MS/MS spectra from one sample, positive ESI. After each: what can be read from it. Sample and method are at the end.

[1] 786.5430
low (0-5%): 108.088 / 117.090 [C6H13O2+] / 157.100 / 166.133 / 175.137 / 215.139 [C13H20NaO+] / 233.169 / 273.190 / 291.218 / 337.104 / 389.252 / 447.297 [C25H45NaO3P+] / 505.336 / 563.376 / 621.424 / 679.469 / 680.457. top (50-100%): 786.542 [precursor].
Call: Tentatively the lipid PC O-36:6 (C44H78NO7P, [M+Na]+). This ion alone may not settle the call. Estimated probability 0.69. It comes off at 9.5 min.

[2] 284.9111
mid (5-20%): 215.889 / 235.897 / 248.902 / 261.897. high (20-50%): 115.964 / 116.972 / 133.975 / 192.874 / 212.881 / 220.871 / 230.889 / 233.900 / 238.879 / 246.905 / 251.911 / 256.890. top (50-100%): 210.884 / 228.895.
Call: Reads as inorganic or metal-containing ion. Estimated probability 0.80. It comes off at 10.5 min.

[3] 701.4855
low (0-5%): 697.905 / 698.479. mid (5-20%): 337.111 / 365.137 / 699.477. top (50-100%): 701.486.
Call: Tentative composition C36H70NaO11+. This scan alone may not settle the call. It comes off at 8.5 min.

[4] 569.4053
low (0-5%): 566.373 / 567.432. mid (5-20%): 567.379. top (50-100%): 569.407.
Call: Ion formula C30H58NaO8+; adduct and structure open. This ion alone may not settle the call. It comes off at 8.5 min.

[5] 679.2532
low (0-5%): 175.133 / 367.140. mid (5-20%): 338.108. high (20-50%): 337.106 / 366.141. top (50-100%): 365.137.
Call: Formula candidates: C40H39O10+ (score 0.19, explains 81%). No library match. It comes off at 8.9 min.

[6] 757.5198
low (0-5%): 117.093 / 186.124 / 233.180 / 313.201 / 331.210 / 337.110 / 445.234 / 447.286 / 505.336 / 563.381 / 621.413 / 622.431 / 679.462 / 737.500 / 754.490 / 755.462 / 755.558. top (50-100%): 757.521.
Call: Tentative composition C42H75N2NaO6P+. This ion alone may not settle the call. It comes off at 9.3 min.

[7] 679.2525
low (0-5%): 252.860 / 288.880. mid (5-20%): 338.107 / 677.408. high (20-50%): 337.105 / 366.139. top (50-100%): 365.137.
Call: Formula candidates: C40H39O10+ (score 0.29, explains 81%). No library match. It comes off at 10.5 min.

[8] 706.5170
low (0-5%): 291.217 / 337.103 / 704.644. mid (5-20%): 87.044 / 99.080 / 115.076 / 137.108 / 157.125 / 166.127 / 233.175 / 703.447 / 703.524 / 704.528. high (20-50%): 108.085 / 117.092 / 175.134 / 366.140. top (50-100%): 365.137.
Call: Tentative composition C41H73NO6P+. This ion alone may not settle the call. It comes off at 9.2 min.

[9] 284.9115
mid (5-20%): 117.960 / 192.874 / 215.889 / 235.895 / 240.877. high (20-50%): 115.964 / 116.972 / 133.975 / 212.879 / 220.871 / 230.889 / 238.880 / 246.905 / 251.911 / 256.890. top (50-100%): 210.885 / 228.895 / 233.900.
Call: Reads as inorganic or metal-containing ion. Estimated probability 0.80. It comes off at 11.1 min.

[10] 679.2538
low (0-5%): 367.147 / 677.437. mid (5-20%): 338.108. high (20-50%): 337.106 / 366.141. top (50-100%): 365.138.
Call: Formula candidates: C40H39O10+ (score 0.14, explains 87%). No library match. It comes off at 8.7 min.

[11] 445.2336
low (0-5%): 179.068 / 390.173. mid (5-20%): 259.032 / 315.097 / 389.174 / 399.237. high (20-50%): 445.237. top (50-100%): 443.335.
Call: Tentative composition C20H39NaO7P+. Much of the strong signal is not assigned to this ion. It comes off at 11.8 min.

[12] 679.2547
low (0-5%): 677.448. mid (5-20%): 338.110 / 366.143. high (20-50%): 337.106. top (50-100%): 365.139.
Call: Formula candidates: C40H39O10+ (score 0.12, explains 90%). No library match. It comes off at 8.2 min.

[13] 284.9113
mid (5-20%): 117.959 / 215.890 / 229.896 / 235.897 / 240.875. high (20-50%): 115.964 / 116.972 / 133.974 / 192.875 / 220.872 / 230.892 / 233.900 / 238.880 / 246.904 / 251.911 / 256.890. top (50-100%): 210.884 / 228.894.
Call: Reads as inorganic or metal-containing ion. Estimated probability 0.80. It comes off at 11.7 min.

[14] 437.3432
low (0-5%): 121.103 [C9H13+] / 133.100 [C10H13+] / 159.119 [C12H15+] / 173.135 / 187.150 [C14H19+] / 215.144 [C15H19O+] / 401.321 [C30H41+ (2 H2O lost)] / 419.307 / 419.335 [C30H43O+ (H2O lost)]. top (50-100%): 437.343 [precursor].
Call: Tentative composition C30H45O2+. Estimated probability 0.51. It comes off at 8.9 min.

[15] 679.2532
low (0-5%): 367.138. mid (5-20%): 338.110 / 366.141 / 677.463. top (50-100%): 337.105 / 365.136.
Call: Formula candidates: C40H39O10+ (score 0.13, explains 84%). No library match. It comes off at 9.3 min.

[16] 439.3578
low (0-5%): 95.086 [C7H11+] / 107.086 [C8H11+] / 135.118 [C10H15+] / 161.129 / 163.110 [C11H15O+] / 165.127 [C11H17O+] / 177.129 [C12H17O+] / 189.162 [C14H21+] / 233.194 / 343.273 / 421.349 [C30H45O+ (H2O lost)]. mid (5-20%): 133.101 [C10H13+] / 149.093 / 233.156 [C15H21O2+] / 287.237 [C20H31O+] / 301.220 [C20H29O2+] / 437.343. top (50-100%): 439.357 [precursor].
Call: Likely formula C30H46O2 ([M+H]+, ion C30H47O2+). Class: Prenol lipids. Estimated probability 0.78. It comes off at 9.1 min.
Structure candidates for C30H46O2 [M+H]+, most likely first: CC1(C)C=C2C3CC(=O)C4C5(C)CCC(=O)C(C)(C)C5CCC4(C)C3(C)CCC2(C)CC1 (0.15); CC1CCC2(C)CCC3(C)C(=CC(=O)C4C5(C)CCC(=O)C(C)(C)C5CCC43C)C2C1C (0.06); CC1(CO)CCC2(C)CCC3(C)C(=CC(=O)C4C5(C)CC=CC(C)(C)C5CCC43C)C2C1 (0.06); not listed (0.73)

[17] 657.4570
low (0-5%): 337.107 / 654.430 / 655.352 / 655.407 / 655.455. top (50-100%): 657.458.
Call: Ion formula C34H66NaO10+; adduct and structure open. This scan alone may not settle the call. It comes off at 8.5 min.

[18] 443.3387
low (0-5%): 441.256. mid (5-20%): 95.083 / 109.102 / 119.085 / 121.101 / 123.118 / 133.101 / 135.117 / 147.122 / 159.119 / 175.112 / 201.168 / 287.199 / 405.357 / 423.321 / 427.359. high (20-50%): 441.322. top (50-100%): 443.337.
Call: Tentative composition C29H45O3+. What was isolated is the M+2 isotope of that ion. It comes off at 8.3 min.

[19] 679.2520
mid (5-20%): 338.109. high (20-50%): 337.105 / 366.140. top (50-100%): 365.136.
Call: Formula candidates: C40H39O10+ (score 0.15, explains 93%). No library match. It comes off at 9.3 min.

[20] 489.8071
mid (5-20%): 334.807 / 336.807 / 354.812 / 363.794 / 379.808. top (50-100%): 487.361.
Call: Reads as inorganic or metal-containing ion. Estimated probability 0.80. It comes off at 11.1 min.

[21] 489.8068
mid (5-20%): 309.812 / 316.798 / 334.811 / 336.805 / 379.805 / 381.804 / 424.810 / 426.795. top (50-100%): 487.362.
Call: Reads as inorganic or metal-containing ion. Estimated probability 0.80. It comes off at 11.2 min.

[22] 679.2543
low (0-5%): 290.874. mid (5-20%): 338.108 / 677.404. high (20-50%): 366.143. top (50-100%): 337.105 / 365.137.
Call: Formula candidates: C40H39O10+ (score 0.17, explains 85%). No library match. It comes off at 10.5 min.

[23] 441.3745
low (0-5%): 121.100 [C9H13+] / 123.118 [C9H15+] / 137.135 [C10H17+] / 161.133 [C12H17+] / 177.164 [C13H21+] / 189.167 / 191.178 [C14H23+] / 233.192 [C16H25O+] / 235.170 [C15H23O2+] / 423.369 / 439.355. mid (5-20%): 135.116 [C10H15+] / 149.097 [C10H13O+] / 287.237 [C20H31O+] / 438.347 / 438.506 / 439.508. top (50-100%): 441.374 [precursor].
Call: Likely formula C30H48O2 ([M+H]+, ion C30H49O2+). This scan alone may not settle the call. Estimated probability 0.71. It comes off at 8.9 min.
Structure candidates for C30H48O2 [M+H]+, most likely first: 11-oxo-alpha-amyrin, CC1CCC2(C)CCC3(C)C(=CC(=O)C4C5(C)CCC(O)C(C)(C)C5CCC43C)C2C1C (0.12); 11-oxo-beta-amyrin, CC1(C)CCC2(C)CCC3(C)C(=CC(=O)C4C5(C)CCC(O)C(C)(C)C5CCC43C)C2C1 (0.10); not listed (0.78)

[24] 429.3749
low (0-5%): 131.086 [C10H11+] / 133.102 [C10H13+] / 145.103 [C11H13+] / 147.118 [C11H15+] / 159.118 [C12H15+] / 161.099 / 163.111 [C11H15O+] / 163.149 [C12H19+] / 177.129 [C12H17O+] / 229.163 / 253.193 / 394.357. mid (5-20%): 109.101 [C8H13+] / 175.112 [C12H15O+] / 393.352 [C29H45+ (2 H2O lost)] / 412.365. high (20-50%): 411.362 [C29H47O+ (H2O lost)]. top (50-100%): 429.372 [precursor].
Call: Likely formula C29H48O2 ([M+H]+, ion C29H49O2+). Estimated probability 0.78. It comes off at 9.4 min.
Structure candidates for C29H48O2 [M+H]+, most likely first: CCC(CCC(C)C1CCC2C3C(=O)C=C4CC(O)CCC4(C)C3CCC12C)C(C)C (0.12); CCC(CCC(C)C1CCC2C3C(C=O)=C4CC(O)CCC4(C)C3CCC12C)C(C)C (0.08); Stigmastane-3,6-dione, CCC(CCC(C)C1CCC2C3CC(=O)C4CC(=O)CCC4(C)C3CCC12C)C(C)C (0.04); not listed (0.76)

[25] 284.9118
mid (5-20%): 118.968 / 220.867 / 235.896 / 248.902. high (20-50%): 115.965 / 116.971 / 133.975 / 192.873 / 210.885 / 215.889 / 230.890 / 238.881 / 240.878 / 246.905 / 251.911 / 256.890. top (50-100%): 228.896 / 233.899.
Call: Reads as inorganic or metal-containing ion. Estimated probability 0.80. It comes off at 10.1 min.

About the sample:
Sample origin: Homo sapiens
Mass spectrometer: maXis
Preparation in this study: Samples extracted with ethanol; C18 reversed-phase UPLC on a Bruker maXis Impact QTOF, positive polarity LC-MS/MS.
Method: C18 RP-UPLC maXis Impact positive mode
Clinical group: healthy late preterm infant
Material: skin swab
Keywords: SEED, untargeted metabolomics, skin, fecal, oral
